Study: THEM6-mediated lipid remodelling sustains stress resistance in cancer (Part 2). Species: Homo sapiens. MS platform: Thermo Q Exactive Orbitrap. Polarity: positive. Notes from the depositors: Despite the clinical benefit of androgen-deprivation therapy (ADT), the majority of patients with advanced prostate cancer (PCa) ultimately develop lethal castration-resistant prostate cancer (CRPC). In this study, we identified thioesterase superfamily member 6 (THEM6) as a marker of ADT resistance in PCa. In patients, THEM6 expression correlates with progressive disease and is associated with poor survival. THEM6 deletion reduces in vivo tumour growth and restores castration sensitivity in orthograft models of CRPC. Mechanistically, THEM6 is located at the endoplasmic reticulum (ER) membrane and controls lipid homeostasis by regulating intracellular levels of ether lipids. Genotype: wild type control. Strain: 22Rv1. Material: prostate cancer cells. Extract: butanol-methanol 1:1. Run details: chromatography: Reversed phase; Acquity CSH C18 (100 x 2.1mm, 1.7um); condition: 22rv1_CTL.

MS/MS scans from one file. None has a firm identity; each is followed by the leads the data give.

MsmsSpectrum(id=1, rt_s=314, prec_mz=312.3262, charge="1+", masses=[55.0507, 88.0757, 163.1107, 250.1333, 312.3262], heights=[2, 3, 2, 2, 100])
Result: The ion is C20H42NO+.

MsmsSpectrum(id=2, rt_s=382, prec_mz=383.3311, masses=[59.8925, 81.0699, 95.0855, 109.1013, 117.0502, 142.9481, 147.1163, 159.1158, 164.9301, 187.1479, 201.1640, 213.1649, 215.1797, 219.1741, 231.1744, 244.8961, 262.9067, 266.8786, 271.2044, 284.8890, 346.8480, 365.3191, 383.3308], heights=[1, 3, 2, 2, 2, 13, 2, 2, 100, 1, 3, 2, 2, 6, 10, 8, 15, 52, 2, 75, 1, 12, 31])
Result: Ion formula probably C27H43O+. The call may need more than this one scan. Some main peaks are unassigned, so the spectrum may be mixed.

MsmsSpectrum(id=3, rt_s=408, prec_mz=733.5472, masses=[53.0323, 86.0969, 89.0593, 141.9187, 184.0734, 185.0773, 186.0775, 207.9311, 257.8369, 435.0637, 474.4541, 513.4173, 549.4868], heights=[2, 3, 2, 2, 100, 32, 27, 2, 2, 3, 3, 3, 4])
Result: Ion formula probably C39H78N2O8P+. This ion alone may not settle the call.
Peaks: 184.0734 C5H15NO4P+

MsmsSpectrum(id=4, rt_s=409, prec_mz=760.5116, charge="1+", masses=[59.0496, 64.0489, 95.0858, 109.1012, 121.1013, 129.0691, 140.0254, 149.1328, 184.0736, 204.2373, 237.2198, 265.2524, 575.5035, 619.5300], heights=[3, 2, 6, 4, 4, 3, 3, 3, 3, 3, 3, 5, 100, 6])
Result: Ion formula probably C38H76NNaO10P+. This ion alone may not settle the call.
Peaks: 95.0858 C7H11+; 265.2524 C18H33O+; 619.5300 C37H72NaO5+ (loss of CH4NO5P)

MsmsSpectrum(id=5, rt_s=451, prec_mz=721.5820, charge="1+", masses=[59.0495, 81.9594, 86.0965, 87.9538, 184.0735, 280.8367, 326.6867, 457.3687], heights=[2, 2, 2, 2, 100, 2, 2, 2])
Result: Ion formula probably C39H82N2O7P+.
Peaks: 184.0735 C5H15NO4P+

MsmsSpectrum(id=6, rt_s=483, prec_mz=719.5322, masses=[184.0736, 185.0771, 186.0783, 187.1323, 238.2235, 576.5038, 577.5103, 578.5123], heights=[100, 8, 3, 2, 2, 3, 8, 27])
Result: Precursor loses C2H8NO4P to 578.5123. Formula candidates: C38H76N2O8P+ (95% of fragment height). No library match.

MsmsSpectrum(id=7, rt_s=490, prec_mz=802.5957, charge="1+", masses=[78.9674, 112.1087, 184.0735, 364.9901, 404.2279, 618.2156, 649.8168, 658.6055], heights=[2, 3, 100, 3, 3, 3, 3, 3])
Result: Likely the lipid PC 36:2;O (C44H84NO9P, [M+H]+).
Peaks: 184.0735 C5H15NO4P+

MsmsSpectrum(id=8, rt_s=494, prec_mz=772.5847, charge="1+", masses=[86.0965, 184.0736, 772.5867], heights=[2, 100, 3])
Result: Ion formula probably C43H83NO8P+.
Peaks: 184.0736 C5H15NO4P+; 772.5867 C43H83NO8P+ precursor

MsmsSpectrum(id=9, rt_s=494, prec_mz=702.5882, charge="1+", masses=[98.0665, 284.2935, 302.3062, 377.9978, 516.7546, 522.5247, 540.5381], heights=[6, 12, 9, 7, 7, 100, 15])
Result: Likely the lipid HexCer 34:0;O2 (C40H79NO8, [M+H]+).
Peaks: 302.3062 C18H40NO2+; 522.5247 C34H68NO2+ (loss of C6H12O6); 540.5381 C34H70NO3+ (loss of C6H10O5)

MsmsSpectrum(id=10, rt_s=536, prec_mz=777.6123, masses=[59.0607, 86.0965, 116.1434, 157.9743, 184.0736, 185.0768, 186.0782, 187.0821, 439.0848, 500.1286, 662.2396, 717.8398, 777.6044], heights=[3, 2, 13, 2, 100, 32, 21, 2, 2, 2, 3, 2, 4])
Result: Tentatively the lipid PC 34:1 (C42H82NO8P, [M+NH4]+). This ion alone may not settle the call.
Peaks: 116.1434 C7H18N+; 184.0736 C5H15NO4P+; 777.6044 C42H86N2O8P+ precursor

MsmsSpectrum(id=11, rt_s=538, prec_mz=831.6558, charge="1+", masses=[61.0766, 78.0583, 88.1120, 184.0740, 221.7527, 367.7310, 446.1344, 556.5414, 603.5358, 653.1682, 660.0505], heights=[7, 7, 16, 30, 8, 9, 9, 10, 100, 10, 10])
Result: By mass alone: 88.1120 C5H14N+, 61.0766 C2H9N2+. No formula scored well. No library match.

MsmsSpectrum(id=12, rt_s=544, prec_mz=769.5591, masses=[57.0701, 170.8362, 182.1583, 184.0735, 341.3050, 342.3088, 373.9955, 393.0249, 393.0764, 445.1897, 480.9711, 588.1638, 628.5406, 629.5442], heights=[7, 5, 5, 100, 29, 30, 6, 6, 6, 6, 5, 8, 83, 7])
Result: Precursor loses C2H8NO4P to 628.5406. By mass alone: 57.0701 C4H9+. No formula scored well. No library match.

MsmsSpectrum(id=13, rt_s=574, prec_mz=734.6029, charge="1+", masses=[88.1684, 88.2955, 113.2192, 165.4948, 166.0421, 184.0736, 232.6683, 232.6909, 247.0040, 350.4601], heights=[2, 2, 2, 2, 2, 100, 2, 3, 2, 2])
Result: Tentatively the lipid PC O-33:0 (C41H84NO7P, [M+H]+). A better scan would help confirm this.
Peaks: 184.0736 C5H15NO4P+

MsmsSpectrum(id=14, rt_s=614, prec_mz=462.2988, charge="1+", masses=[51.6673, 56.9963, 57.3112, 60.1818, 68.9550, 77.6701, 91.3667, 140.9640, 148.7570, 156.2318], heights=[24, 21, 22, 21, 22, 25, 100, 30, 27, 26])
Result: The ion is C23H45NO6P+. This ion alone may not settle the call. Some main peaks are unassigned, so the spectrum may be mixed.

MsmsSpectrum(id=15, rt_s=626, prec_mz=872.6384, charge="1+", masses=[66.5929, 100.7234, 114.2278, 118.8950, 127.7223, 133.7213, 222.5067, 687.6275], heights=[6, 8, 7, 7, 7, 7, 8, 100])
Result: The ion is C48H91NO10P+. Class: Glycerophospholipids. A better scan would help confirm this.
Peaks: 687.6275 C45H83O4+ (loss of C3H8NO6P)

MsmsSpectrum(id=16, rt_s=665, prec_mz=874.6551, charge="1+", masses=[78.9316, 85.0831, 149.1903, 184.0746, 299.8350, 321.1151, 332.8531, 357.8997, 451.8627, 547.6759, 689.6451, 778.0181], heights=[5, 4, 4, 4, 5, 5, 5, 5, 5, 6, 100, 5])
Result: Likely the lipid HexCer 44:3;O2 (C50H93NO8, [M+K]+). This ion alone may not settle the call.
Peaks: 184.0746 C7H15KNO2+; 689.6451 C45H85O4+ (loss of C5H8KNO4)
